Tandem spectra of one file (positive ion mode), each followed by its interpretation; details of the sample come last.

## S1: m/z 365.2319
55.0187|22.90 (C3H3O+)
55.0551|64.99 (C4H7+)
67.0551|99.71 (C5H7+)
69.0707|54.20 (C5H9+)
79.0548|77.78 (C6H7+)
81.0705|78.61 (C6H9+)
83.0498|38.40 (C5H7O+)
83.0860|24.10 (C6H11+)
91.0547|54.10 (C7H7+)
93.0704|54.39 (C7H9+)
95.0497|41.50 (C6H7O+)
95.0862|94.68 (C7H11+)
97.0287|23.80 (C5H5O2+)
97.1016|19.49 (C7H13+)
105.0699|43.19 (C8H9+)
107.0859|39.70 (C8H11+)
109.1015|22.60 (C8H13+)
119.0858|32.20 (C9H11+)
121.1013|24.69 (C9H13+)
123.0807|20.40 (C8H11O+)
131.0856|30.30 (C10H11+)
133.1012|27.49 (C10H13+)
135.0804|24.50 (C9H11O+)
145.1010|22.40 (C11H13+)
223.1333|21.70 (C13H19O3+)
273.1851|42.21 (C18H25O2+ (loss of C3H8O3))
291.1946|100.00
365.2308|99.90 (C21H33O5+ precursor)
Assignment: Ion formula C21H33O5+; adduct and structure open. CE 27.5.

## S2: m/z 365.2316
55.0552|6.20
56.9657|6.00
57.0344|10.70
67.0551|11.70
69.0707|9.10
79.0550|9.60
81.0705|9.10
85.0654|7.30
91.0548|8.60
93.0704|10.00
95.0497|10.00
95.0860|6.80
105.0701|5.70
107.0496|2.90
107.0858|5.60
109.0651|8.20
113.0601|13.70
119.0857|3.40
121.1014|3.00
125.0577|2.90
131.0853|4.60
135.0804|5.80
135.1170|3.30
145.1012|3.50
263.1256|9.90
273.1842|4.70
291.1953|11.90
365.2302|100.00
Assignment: Low-mass fragments fit 145.1012 C11H13+, 135.1170 C10H15+, 135.0804 C9H11O+, 131.0853 C10H11+, 121.1014 C9H13+, 119.0857 C9H11+, 113.0601 C6H9O2+, 109.0651 C7H9O+, 107.0858 C8H11+, 107.0496 C7H7O+, 105.0701 C8H9+, 95.0860 C7H11+, 95.0497 C6H7O+, 93.0704 C7H9+, 91.0548 C7H7+, 85.0654 C5H9O+. Often a marker: 91.0548 (benzyl or tropylium); isomers are possible. No formula scored well. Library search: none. CE 27.5.

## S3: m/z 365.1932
57.0342|2.50
65.0393|3.40 (C5H5+)
67.0550|4.70 (C5H7+)
69.0341|2.40
69.0706|2.20
79.0549|5.40 (C6H7+)
81.0704|5.70 (C6H9+)
91.0548|32.10 (C7H7+)
93.0704|4.70 (C7H9+)
95.0497|3.20 (C6H7O+)
95.0860|2.70
105.0702|5.80 (C8H9+)
107.0856|2.50
109.0651|2.90
119.0494|23.71 (C8H7O+)
119.0857|2.70
121.0650|2.80
121.1015|2.20
133.1013|3.10 (C10H13+)
135.0806|2.60
145.1013|2.40
149.0598|75.29 (C9H9O2+)
203.1065|27.20
205.1225|5.30 (C13H17O2+)
221.1175|8.00 (C13H17O3+)
273.1841|3.80
347.1809|2.80
365.1941|100.00 (C18H30NaO6+ precursor)
Assignment: Ion formula probably C18H30NaO6+. The call may need more than this one scan. CE 27.5.

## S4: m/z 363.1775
55.0550|2.90 (C4H7+)
56.9656|4.40
57.0343|2.10 (C3H5O+)
67.0550|4.50 (C5H7+)
69.0706|2.80 (C5H9+)
79.0548|3.10 (C6H7+)
81.0705|3.60 (C6H9+)
83.0496|1.40 (C5H7O+)
91.0548|4.40 (C7H7+)
93.0705|3.40 (C7H9+)
95.0494|1.90 (C6H7O+)
95.0860|2.30 (C7H11+)
105.0702|2.80 (C8H9+)
107.0493|1.30 (C7H7O+)
107.0858|2.90 (C8H11+)
109.1014|2.00 (C8H13+)
117.0701|2.40 (C9H9+)
119.0856|3.50 (C9H11+)
121.1013|1.90 (C9H13+)
129.0698|1.30 (C10H9+)
135.0808|1.50 (C9H11O+)
159.1171|1.70 (C12H15+)
161.0958|1.50 (C11H13O+)
195.0993|1.40 (C9H16NaO3+)
277.1417|16.39 (C14H22NaO4+ (loss of C4H6O2))
289.1776|2.00 (C16H26NaO3+ (loss of C2H2O3))
295.1401|1.70
363.1779|100.00 (C18H28NaO6+ precursor)
Assignment: Ion C18H28NaO6+, likely [M+Na]+ of C18H28O6; structure open. CE 27.5.

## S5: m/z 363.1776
55.0551|3.40
56.9656|7.90
57.0708|1.90
67.0550|3.10
69.0707|3.40
70.0658|4.30
79.0549|3.40
81.0705|3.30
88.0763|2.90
93.0705|3.20
95.0496|2.30
95.0860|2.50
105.0704|2.90
114.0920|1.80
119.0856|2.50
132.1018|6.00
133.1059|1.90
187.0735|2.40
194.1394|2.00
203.0688|7.60 (C10H12NaO3+)
250.1180|2.60
269.1061|2.10
289.1408|1.90
317.1362|100.00 (C16H22NaO5+ (loss of C2H6O))
318.1404|1.80
330.1808|3.10
345.1361|2.50
363.1773|21.20 (C18H28NaO6+ precursor)
Assignment: Ion formula probably C18H28NaO6+. CE 27.5.

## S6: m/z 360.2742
55.0187|20.00 (C3H3O+)
55.0551|100.00 (C4H7+)
59.0500|51.81 (C3H7O+)
67.0550|89.31 (C5H7+)
69.0342|26.71 (C4H5O+)
69.0706|89.31 (C5H9+)
70.9144|22.30
71.0499|84.62 (C4H7O+)
79.0549|84.28 (C6H7+)
81.0706|72.71 (C6H9+)
83.0500|18.20 (C5H7O+)
83.0862|34.91 (C6H11+)
91.0549|36.11 (C7H7+)
93.0703|69.58 (C7H9+)
95.0497|36.11 (C6H7O+)
95.0860|27.10 (C7H11+)
97.0653|39.31 (C6H9O+)
97.1019|53.32 (C7H13+)
105.0703|25.29 (C8H9+)
107.0863|56.69 (C8H11+)
109.0654|31.40 (C7H9O+)
109.1015|47.61 (C8H13+)
115.0755|23.90 (C6H11O2+)
119.0859|24.10 (C9H11+)
121.1018|42.21 (C9H13+)
125.0961|63.62 (C8H13O+)
173.1177|60.01 (C9H17O3+)
189.1121|21.70 (C9H17O4+)
Assignment: Ion C19H38NO5+, likely [M+NH4]+ of C19H34O5; structure open. CE 27.5.

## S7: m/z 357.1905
55.0551|40.89 (C4H7+)
67.0550|51.61 (C5H7+)
69.0706|28.30 (C5H9+)
79.0548|45.09 (C6H7+)
81.0705|56.69 (C6H9+)
91.0546|49.39 (C7H7+)
93.0704|43.99 (C7H9+)
95.0497|37.60 (C6H7O+)
95.0860|43.31 (C7H11+)
105.0703|24.80 (C8H9+)
107.0496|28.81 (C7H7O+)
109.0654|29.10 (C7H9O+)
119.0492|26.39 (C8H7O+)
121.0651|38.11 (C8H9O+)
137.0597|65.72 (C8H9O2+)
147.0439|51.81 (C9H7O2+)
149.0595|35.01 (C9H9O2+)
161.0234|26.29 (C9H5O3+)
167.0340|47.29 (C8H7O4+)
203.0705|41.50
221.0806|75.59
257.1536|25.81 (C17H21O2+)
261.1487|34.79 (C16H21O3+ (loss of C2H8O4))
267.0660|30.91
275.1640|47.19 (C17H23O3+ (loss of CH6O4))
281.0804|57.62
285.1482|90.48 (C18H21O3+ (loss of H8O4))
303.1586|100.00 (C18H23O4+ (loss of 3 H2O))
Assignment: Ion C18H29O7+, likely [M+H]+ of C18H28O7; structure open. CE 27.5.

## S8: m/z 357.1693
79.0549|2.50
91.0547|10.20 (C7H7+)
107.0494|7.20 (C7H7O+)
119.0493|15.60 (C8H7O+)
123.0445|4.00 (C7H7O2+)
135.0440|3.80
137.0234|6.10 (C7H5O3+)
137.0597|2.50
145.0648|2.50
147.0802|3.20
149.0234|20.70 (C8H5O3+)
149.0598|63.48 (C9H9O2+)
161.0235|5.90 (C9H5O3+)
161.0600|4.60 (C10H9O2+)
163.0392|3.10
163.0756|3.80
167.0340|37.70 (C8H7O4+)
171.0799|5.20 (C12H11O+)
175.0761|3.90
185.0600|2.80
203.0703|31.49 (C12H11O3+)
203.1064|8.80 (C13H15O2+)
207.1015|5.90 (C12H15O3+)
221.0812|100.00 (C12H13O4+)
221.1164|59.42
251.1279|3.00
285.1120|24.19 (C17H17O4+ (loss of C4H8O))
357.1695|3.20 (C21H25O5+ precursor)
Assignment: Ion C21H25O5+, likely [M+H]+ of C21H24O5; structure open. CE 27.5.

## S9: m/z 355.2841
55.0551|51.22 (C4H7+)
57.0707|17.00 (C4H9+)
67.0550|75.68 (C5H7+)
69.0706|53.42 (C5H9+)
79.0549|25.49 (C6H7+)
81.0705|100.00 (C6H9+)
83.0861|38.11 (C6H11+)
91.0545|19.40 (C7H7+)
93.0704|26.10 (C7H9+)
95.0860|86.18 (C7H11+)
97.0655|12.50 (C6H9O+)
97.1017|26.39 (C7H13+)
105.0701|20.80 (C8H9+)
107.0860|25.61 (C8H11+)
109.1015|32.50 (C8H13+)
119.0855|9.90 (C9H11+)
121.1014|33.69 (C9H13+)
123.1171|26.90 (C9H15+)
133.1013|24.60 (C10H13+)
135.1166|13.31 (C10H15+)
147.1171|13.40 (C11H15+)
149.1323|11.30 (C11H17+)
161.1321|16.39 (C12H17+)
163.1478|11.20 (C12H19+)
245.2268|32.01 (C18H29+)
263.2378|40.89 (C18H31O+ (loss of C3H8O3))
337.2729|26.49
355.2840|39.31 (C21H39O4+ precursor)
Assignment: Ion C21H39O4+, likely [M+H]+ of C21H38O4; structure open. CE 27.5.

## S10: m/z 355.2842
55.0550|41.04 (C4H7+)
57.0707|24.52 (C4H9+)
67.0550|73.14 (C5H7+)
69.0707|45.29 (C5H9+)
79.0548|32.23 (C6H7+)
81.0705|100.00 (C6H9+)
83.0860|26.05 (C6H11+)
88.0764|19.75
91.0578|40.23
93.0705|47.02 (C7H9+)
95.0862|94.82 (C7H11+)
97.1014|15.81 (C7H13+)
105.0704|28.56 (C8H9+)
107.0857|33.54 (C8H11+)
109.1015|62.21 (C8H13+)
119.0857|25.12 (C9H11+)
121.1014|35.06 (C9H13+)
123.1169|16.82 (C9H15+)
133.1012|37.79 (C10H13+)
135.1169|28.47 (C10H15+)
137.0961|49.63 (C9H13O+)
147.1167|25.54 (C11H15+)
245.2257|35.06
263.2003|48.44
263.2366|32.84 (C18H31O+ (loss of C3H8O3))
285.0091|17.43
296.2950|29.59
337.2763|16.21
Assignment: Ion C21H39O4+, likely [M+H]+ of C21H38O4; structure open. CE 27.5.

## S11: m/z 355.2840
55.0551|38.79 (C4H7+)
57.0344|17.00 (C3H5O+)
57.0708|10.50 (C4H9+)
67.0551|80.08 (C5H7+)
69.0707|55.52 (C5H9+)
79.0550|32.01 (C6H7+)
81.0705|100.00 (C6H9+)
83.0862|38.99 (C6H11+)
91.0549|21.20 (C7H7+)
93.0705|36.89 (C7H9+)
95.0861|85.01 (C7H11+)
97.1017|14.00 (C7H13+)
105.0704|16.10 (C8H9+)
107.0861|18.70 (C8H11+)
109.1019|46.70 (C8H13+)
119.0859|15.20 (C9H11+)
121.1014|29.71 (C9H13+)
123.1170|26.00 (C9H15+)
133.1018|18.99 (C10H13+)
135.1167|14.79 (C10H15+)
147.1171|11.60 (C11H15+)
149.1329|15.60 (C11H17+)
161.1325|16.30 (C12H17+)
163.1483|12.60 (C12H19+)
175.1479|16.50 (C13H19+)
245.2261|44.60 (C18H29+)
263.2366|46.09 (C18H31O+ (loss of C3H8O3))
337.2733|19.30 (C21H37O3+ (loss of H2O))
Assignment: Ion formula C21H39O4+; adduct and structure open. CE 27.5.

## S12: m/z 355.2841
55.0552|48.29 (C4H7+)
57.0343|17.70 (C3H5O+)
57.0706|25.90 (C4H9+)
67.0550|92.68 (C5H7+)
69.0707|69.09 (C5H9+)
79.0551|26.61 (C6H7+)
81.0705|96.19 (C6H9+)
83.0862|36.89 (C6H11+)
88.0764|14.40
93.0705|37.89 (C7H9+)
95.0860|100.00 (C7H11+)
97.1021|30.59 (C7H13+)
105.0702|23.21 (C8H9+)
107.0859|35.01 (C8H11+)
109.1016|52.78 (C8H13+)
119.0860|22.00 (C9H11+)
121.1015|27.10 (C9H13+)
123.1171|16.39 (C9H15+)
133.1013|26.61 (C10H13+)
135.1167|18.40 (C10H15+)
147.1166|19.30 (C11H15+)
149.1319|16.70 (C11H17+)
161.1325|20.00 (C12H17+)
163.1478|18.90 (C12H19+)
245.2260|50.59 (C18H29+)
263.2370|44.31 (C18H31O+ (loss of C3H8O3))
296.2956|17.30
337.2764|15.20
Assignment: Ion C21H39O4+, likely [M+H]+ of C21H38O4; structure open. CE 27.5.

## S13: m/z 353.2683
55.0552|21.20 (C4H7+)
67.0550|80.32 (C5H7+)
69.0707|26.29 (C5H9+)
79.0549|64.11 (C6H7+)
81.0705|100.00 (C6H9+)
83.0859|13.70 (C6H11+)
91.0547|29.49 (C7H7+)
93.0704|82.18 (C7H9+)
95.0861|85.69 (C7H11+)
105.0703|38.79 (C8H9+)
107.0858|51.42 (C8H11+)
109.1015|38.50 (C8H13+)
119.0858|28.30 (C9H11+)
121.1015|39.60 (C9H13+)
123.1165|16.10 (C9H15+)
131.0858|24.00 (C10H11+)
133.1013|21.80 (C10H13+)
135.1168|31.40 (C10H15+)
145.1010|18.10 (C11H13+)
147.1172|17.50 (C11H15+)
149.1329|22.71 (C11H17+)
159.1169|14.29 (C12H15+)
161.1324|15.00 (C12H17+)
173.1326|15.00 (C13H17+)
243.2109|18.70 (C18H27+)
261.2213|48.90 (C18H29O+ (loss of C3H8O3))
317.2482|31.69 (C21H33O2+ (loss of 2 H2O))
335.2588|26.39 (C21H35O3+ (loss of H2O))
Assignment: A weak lead: MG 18:3, C21H36O4, [M+H]+. CE 27.5.

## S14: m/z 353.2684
55.0551|19.60 (C4H7+)
58.0660|25.20
67.0550|100.00 (C5H7+)
69.0706|16.00 (C5H9+)
79.0549|42.70 (C6H7+)
81.0706|98.29 (C6H9+)
91.0547|27.91 (C7H7+)
93.0704|57.08 (C7H9+)
95.0860|75.20 (C7H11+)
105.0701|22.80 (C8H9+)
107.0859|37.40 (C8H11+)
109.1015|41.99 (C8H13+)
117.0700|9.30 (C9H9+)
119.0859|17.60 (C9H11+)
121.1014|36.30 (C9H13+)
123.1172|21.40 (C9H15+)
131.0858|22.09 (C10H11+)
133.1013|16.70 (C10H13+)
135.1169|24.69 (C10H15+)
145.1012|17.10 (C11H13+)
147.1169|13.10 (C11H15+)
149.1325|17.30 (C11H17+)
159.1167|14.29 (C12H15+)
161.1326|9.40 (C12H17+)
163.1488|11.80 (C12H19+)
173.1320|15.80 (C13H17+)
243.2107|16.39 (C18H27+)
261.2213|79.59 (C18H29O+ (loss of C3H8O3))
Assignment: A weak lead: MG 18:3, C21H36O4, [M+H]+. CE 27.5.

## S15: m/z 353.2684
55.0550|13.60 (C4H7+)
67.0550|81.20 (C5H7+)
69.0706|15.10 (C5H9+)
79.0549|43.60 (C6H7+)
81.0705|91.02 (C6H9+)
91.0548|18.20 (C7H7+)
93.0704|52.10 (C7H9+)
95.0861|63.18 (C7H11+)
105.0703|14.90 (C8H9+)
107.0858|37.40 (C8H11+)
109.1015|35.60 (C8H13+)
117.0699|9.40 (C9H9+)
119.0856|14.70 (C9H11+)
121.1013|29.71 (C9H13+)
123.1169|16.30 (C9H15+)
131.0857|24.60 (C10H11+)
133.1012|8.50 (C10H13+)
135.1170|29.20 (C10H15+)
145.1012|15.70 (C11H13+)
147.1169|8.90 (C11H15+)
149.1324|22.20 (C11H17+)
159.1171|16.80 (C12H15+)
161.1328|9.30 (C12H17+)
163.1483|9.40 (C12H19+)
173.1328|19.20 (C13H17+)
243.2104|23.10 (C18H27+)
261.2215|100.00 (C18H29O+ (loss of C3H8O3))
353.2683|15.50 (C21H37O4+ precursor)
Assignment: A weak lead: MG 18:3, C21H36O4, [M+H]+. CE 27.5.

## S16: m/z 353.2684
55.0551|18.30 (C4H7+)
67.0551|88.38 (C5H7+)
69.0707|14.70 (C5H9+)
79.0549|51.42 (C6H7+)
81.0705|100.00 (C6H9+)
91.0547|26.81 (C7H7+)
93.0703|60.11 (C7H9+)
95.0861|82.42 (C7H11+)
105.0702|20.10 (C8H9+)
107.0860|30.30 (C8H11+)
109.1015|35.69 (C8H13+)
117.0701|12.81 (C9H9+)
119.0857|14.70 (C9H11+)
121.1014|36.79 (C9H13+)
123.1169|28.49 (C9H15+)
131.0857|16.10 (C10H11+)
133.1014|9.60 (C10H13+)
135.1169|29.91 (C10H15+)
145.1011|16.00 (C11H13+)
147.1167|13.79 (C11H15+)
149.1330|21.30 (C11H17+)
159.1175|14.79 (C12H15+)
163.1479|10.50 (C12H19+)
173.1321|16.00 (C13H17+)
187.1483|8.80 (C14H19+)
243.2109|21.40 (C18H27+)
261.2213|93.21 (C18H29O+ (loss of C3H8O3))
353.2693|20.00 (C21H37O4+ precursor)
Assignment: A weak lead: MG 18:3, C21H36O4, [M+H]+. CE 27.5.

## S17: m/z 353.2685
55.0551|16.30 (C4H7+)
57.0342|8.40 (C3H5O+)
67.0551|86.91 (C5H7+)
69.0706|13.00 (C5H9+)
79.0549|47.51 (C6H7+)
81.0706|100.00 (C6H9+)
91.0548|21.40 (C7H7+)
93.0705|53.08 (C7H9+)
95.0860|73.68 (C7H11+)
105.0706|16.30 (C8H9+)
107.0858|33.59 (C8H11+)
109.1015|32.01 (C8H13+)
119.0860|11.90 (C9H11+)
121.1014|25.29 (C9H13+)
123.1172|22.40 (C9H15+)
131.0862|15.60 (C10H11+)
133.1012|14.79 (C10H13+)
135.1168|22.50 (C10H15+)
145.1013|9.90 (C11H13+)
147.1169|11.40 (C11H15+)
149.1326|16.20 (C11H17+)
159.1169|10.70 (C12H15+)
163.1480|15.10 (C12H19+)
173.1329|16.60 (C13H17+)
187.1475|8.90 (C14H19+)
243.2114|16.89 (C18H27+)
261.2213|79.69 (C18H29O+ (loss of C3H8O3))
353.2689|19.49 (C21H37O4+ precursor)
Assignment: A weak lead: MG 18:3, C21H36O4, [M+H]+. CE 27.5.

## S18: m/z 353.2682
55.0550|15.10 (C4H7+)
67.0550|99.90 (C5H7+)
69.0707|15.80 (C5H9+)
79.0549|43.41 (C6H7+)
81.0705|100.00 (C6H9+)
91.0548|21.50 (C7H7+)
93.0704|43.60 (C7H9+)
95.0860|74.22 (C7H11+)
105.0702|16.10 (C8H9+)
107.0860|30.20 (C8H11+)
109.1015|37.40 (C8H13+)
119.0858|15.91 (C9H11+)
121.1015|28.30 (C9H13+)
123.1167|17.60 (C9H15+)
131.0855|17.70 (C10H11+)
133.1013|15.00 (C10H13+)
135.1170|25.39 (C10H15+)
145.1011|14.70 (C11H13+)
149.1324|15.20 (C11H17+)
159.1171|13.10 (C12H15+)
161.1328|10.70 (C12H17+)
163.1480|13.50 (C12H19+)
173.1323|15.70 (C13H17+)
187.1483|9.90 (C14H19+)
243.2102|15.80 (C18H27+)
261.2211|73.58 (C18H29O+ (loss of C3H8O3))
335.2585|8.50 (C21H35O3+ (loss of H2O))
353.2674|14.90 (C21H37O4+ precursor)
Assignment: A weak lead: MG 18:3, C21H36O4, [M+H]+. CE 27.5.

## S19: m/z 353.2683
55.0551|19.49 (C4H7+)
67.0551|93.99 (C5H7+)
69.0705|9.80 (C5H9+)
79.0549|43.51 (C6H7+)
81.0705|100.00 (C6H9+)
83.0860|6.10 (C6H11+)
91.0548|18.90 (C7H7+)
93.0704|50.98 (C7H9+)
95.0861|67.29 (C7H11+)
105.0702|16.20 (C8H9+)
107.0860|34.79 (C8H11+)
109.1017|33.79 (C8H13+)
117.0700|12.60 (C9H9+)
119.0859|10.80 (C9H11+)
121.1015|31.01 (C9H13+)
123.1173|18.30 (C9H15+)
131.0854|21.40 (C10H11+)
133.1012|9.70 (C10H13+)
135.1168|17.40 (C10H15+)
145.1012|13.70 (C11H13+)
147.1165|8.60 (C11H15+)
149.1324|13.20 (C11H17+)
159.1171|12.81 (C12H15+)
163.1483|9.70 (C12H19+)
173.1323|11.90 (C13H17+)
243.2112|14.79 (C18H27+)
261.2211|54.88 (C18H29O+ (loss of C3H8O3))
353.2684|10.30 (C21H37O4+ precursor)
Assignment: A weak lead: MG 18:3, C21H36O4, [M+H]+. CE 27.5.

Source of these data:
Organism listed for the study: Morus alba
Instrument: Q Exactive
Data set: Reference metabolome of Morus alba, several tissues, redundant spectra removed
